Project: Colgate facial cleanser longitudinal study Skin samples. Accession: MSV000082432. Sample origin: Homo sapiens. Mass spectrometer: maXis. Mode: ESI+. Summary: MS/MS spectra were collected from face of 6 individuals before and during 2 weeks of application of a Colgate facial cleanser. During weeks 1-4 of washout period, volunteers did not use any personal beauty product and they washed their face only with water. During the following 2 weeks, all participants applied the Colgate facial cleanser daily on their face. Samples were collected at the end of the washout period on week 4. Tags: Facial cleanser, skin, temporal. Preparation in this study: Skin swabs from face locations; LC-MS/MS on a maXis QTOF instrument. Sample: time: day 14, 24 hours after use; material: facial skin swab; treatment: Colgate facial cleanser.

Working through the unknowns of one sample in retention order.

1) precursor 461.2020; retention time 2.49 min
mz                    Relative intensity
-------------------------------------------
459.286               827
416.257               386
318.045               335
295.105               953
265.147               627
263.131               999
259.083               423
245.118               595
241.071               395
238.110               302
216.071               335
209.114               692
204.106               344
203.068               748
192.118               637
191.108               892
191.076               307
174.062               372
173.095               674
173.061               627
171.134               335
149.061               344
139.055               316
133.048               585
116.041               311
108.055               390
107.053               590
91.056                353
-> Ion formula C21H33O11+; adduct and structure open. A better scan would help confirm this. Much of the strong signal is not assigned to this ion.

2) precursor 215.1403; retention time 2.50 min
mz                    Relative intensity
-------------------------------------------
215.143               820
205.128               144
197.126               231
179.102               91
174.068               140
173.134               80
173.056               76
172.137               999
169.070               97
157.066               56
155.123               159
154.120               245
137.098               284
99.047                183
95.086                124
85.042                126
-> By mass alone: 137.098 C9H13O+, 95.086 C7H11+.

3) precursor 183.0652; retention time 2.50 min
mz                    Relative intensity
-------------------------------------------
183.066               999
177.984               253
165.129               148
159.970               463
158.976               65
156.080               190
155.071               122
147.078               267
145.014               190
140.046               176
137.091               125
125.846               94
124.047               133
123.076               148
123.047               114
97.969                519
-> Ion formula C9H11O4+; adduct and structure open. A better scan would help confirm this. Much of the strong signal is not assigned to this ion.

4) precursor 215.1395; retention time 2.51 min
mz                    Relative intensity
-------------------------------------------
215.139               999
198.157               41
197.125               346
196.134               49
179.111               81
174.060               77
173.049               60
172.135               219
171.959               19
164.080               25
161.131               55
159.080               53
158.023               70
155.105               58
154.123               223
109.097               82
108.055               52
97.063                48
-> Best ion formula, uncertain: C10H19N2O3+.

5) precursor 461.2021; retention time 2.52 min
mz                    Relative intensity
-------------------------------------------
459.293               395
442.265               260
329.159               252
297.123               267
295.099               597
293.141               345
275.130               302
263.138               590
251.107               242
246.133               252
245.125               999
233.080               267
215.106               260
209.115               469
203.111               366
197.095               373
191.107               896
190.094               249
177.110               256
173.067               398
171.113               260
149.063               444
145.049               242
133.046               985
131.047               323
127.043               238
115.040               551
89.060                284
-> Ion formula C21H33O11+; adduct and structure open. A better scan would help confirm this. Much of the strong signal is not assigned to this ion.

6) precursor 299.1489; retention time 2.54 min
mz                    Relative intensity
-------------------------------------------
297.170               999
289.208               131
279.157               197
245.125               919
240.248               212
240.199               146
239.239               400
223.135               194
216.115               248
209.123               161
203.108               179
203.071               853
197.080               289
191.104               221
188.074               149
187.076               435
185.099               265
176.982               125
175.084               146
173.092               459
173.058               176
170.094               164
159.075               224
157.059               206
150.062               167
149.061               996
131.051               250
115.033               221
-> Best ion formula, uncertain: C15H23O6+. A better scan would help confirm this. Much of the strong signal is not assigned to this ion.

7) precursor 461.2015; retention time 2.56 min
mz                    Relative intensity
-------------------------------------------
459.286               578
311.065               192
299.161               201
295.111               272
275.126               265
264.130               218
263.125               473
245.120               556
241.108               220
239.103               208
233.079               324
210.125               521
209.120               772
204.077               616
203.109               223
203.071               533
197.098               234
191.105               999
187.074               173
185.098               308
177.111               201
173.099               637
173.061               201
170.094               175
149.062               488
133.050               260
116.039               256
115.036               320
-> Ion formula C21H33O11+; adduct and structure open. A better scan would help confirm this. Much of the strong signal is not assigned to this ion.

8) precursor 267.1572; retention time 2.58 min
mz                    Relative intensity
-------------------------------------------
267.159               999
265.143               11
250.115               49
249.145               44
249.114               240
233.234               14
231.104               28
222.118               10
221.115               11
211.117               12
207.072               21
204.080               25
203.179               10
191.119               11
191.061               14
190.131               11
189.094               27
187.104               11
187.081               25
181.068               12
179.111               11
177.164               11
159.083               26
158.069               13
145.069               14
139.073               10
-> Best ion formula, uncertain: C15H23O4+. A better scan would help confirm this.

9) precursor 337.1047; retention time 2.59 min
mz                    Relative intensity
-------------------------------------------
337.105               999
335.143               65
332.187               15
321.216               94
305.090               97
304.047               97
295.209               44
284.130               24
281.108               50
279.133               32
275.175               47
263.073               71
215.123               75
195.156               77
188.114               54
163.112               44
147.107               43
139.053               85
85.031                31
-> Best ion formula, uncertain: C18H18NaO5+. Another ion of the same compound would help confirm this.

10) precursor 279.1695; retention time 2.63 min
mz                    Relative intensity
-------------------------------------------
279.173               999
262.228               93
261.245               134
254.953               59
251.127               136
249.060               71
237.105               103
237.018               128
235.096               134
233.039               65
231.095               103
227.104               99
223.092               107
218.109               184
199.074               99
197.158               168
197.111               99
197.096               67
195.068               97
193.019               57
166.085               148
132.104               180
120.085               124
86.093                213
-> Ion formula C15H23N2O3+; adduct and structure open. A better scan would help confirm this.

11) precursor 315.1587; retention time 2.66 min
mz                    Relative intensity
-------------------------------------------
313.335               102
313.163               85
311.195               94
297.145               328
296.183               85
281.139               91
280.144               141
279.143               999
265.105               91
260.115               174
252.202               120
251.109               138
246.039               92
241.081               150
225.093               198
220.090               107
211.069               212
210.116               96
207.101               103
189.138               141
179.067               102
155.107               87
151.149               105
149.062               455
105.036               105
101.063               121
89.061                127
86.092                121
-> Likely formula C19H22O4 ([M+H]+, ion C19H23O4+). Much of the strong signal is not assigned to this ion.

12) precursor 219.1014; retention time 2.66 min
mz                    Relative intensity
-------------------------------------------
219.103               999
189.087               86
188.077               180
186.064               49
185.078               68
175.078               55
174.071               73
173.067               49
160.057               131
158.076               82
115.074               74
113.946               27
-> Ion formula C13H15O3+; adduct and structure open. A better scan would help confirm this.

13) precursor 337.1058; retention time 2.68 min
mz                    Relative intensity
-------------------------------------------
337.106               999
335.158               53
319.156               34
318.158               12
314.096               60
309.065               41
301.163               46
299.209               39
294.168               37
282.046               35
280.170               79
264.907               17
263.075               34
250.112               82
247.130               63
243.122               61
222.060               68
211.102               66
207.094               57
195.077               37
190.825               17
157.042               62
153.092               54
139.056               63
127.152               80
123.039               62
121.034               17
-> Best ion formula, uncertain: C18H18NaO5+. Another ion of the same compound would help confirm this.

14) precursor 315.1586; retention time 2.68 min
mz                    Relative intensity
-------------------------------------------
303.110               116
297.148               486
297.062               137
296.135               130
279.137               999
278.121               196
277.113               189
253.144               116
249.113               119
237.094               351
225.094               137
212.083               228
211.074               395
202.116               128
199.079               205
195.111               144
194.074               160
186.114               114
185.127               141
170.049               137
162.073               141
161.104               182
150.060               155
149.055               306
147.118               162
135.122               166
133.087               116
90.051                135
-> Likely formula C19H22O4 ([M+H]+, ion C19H23O4+). Much of the strong signal is not assigned to this ion.

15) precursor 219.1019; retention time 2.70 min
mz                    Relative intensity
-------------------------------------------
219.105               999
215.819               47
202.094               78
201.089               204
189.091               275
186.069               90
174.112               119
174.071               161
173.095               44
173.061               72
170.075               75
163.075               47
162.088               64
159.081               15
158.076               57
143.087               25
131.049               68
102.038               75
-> Neutral losses: CH2O to 189.091, C2H6O to 173.061.

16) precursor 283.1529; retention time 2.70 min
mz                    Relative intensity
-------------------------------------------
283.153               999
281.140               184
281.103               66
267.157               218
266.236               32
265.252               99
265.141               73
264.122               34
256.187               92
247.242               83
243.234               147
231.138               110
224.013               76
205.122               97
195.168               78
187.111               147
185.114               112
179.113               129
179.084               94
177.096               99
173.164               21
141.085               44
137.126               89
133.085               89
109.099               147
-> Best ion formula, uncertain: C15H23O5+.

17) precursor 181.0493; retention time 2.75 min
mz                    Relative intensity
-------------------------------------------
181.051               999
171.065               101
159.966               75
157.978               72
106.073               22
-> Best ion formula, uncertain: C9H9O4+. A better scan would help confirm this.

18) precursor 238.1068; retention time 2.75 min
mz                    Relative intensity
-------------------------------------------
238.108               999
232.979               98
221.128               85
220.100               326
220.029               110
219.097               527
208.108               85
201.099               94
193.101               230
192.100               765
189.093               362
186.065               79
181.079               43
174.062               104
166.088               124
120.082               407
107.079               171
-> Ion formula C12H16NO4+; adduct and structure open. A better scan would help confirm this.

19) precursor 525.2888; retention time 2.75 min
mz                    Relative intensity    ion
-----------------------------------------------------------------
525.288               999                   C22H46NaO12+ (precursor)
523.303               13
522.331               15
462.199               17
354.121               15
343.106               14
337.109               20                    C11H22NaO10+
327.093               14
325.092               19
313.091               22
297.117               15                    C11H21O9+
283.152               43
269.044               12
267.156               19
237.109               61
220.104               61
219.100               229
201.092               15                    C13H13O2+
199.068               27
191.106               13                    C12H15O2+
189.088               18
186.067               18
185.079               30                    C7H14NaO4+
182.050               17
181.049               196
169.050               19                    C8H9O4+
167.064               13
115.032               13
-> [M+Na]+ of C22H46O12, probably undecaethylene glycol, OCCOCCOCCOCCOCCOCCOCCOCCOCCOCCOCCO. Likely class: Organooxygen compounds. Another ion of the same compound would help confirm this. Estimated probability 0.72.
